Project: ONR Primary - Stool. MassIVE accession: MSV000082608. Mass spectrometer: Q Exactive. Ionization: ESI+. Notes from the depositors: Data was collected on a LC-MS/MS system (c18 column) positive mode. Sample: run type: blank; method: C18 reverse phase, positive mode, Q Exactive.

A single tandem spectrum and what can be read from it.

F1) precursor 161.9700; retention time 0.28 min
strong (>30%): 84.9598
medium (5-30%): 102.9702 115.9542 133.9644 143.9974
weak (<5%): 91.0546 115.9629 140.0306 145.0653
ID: Likely inorganic or metal-containing ion.
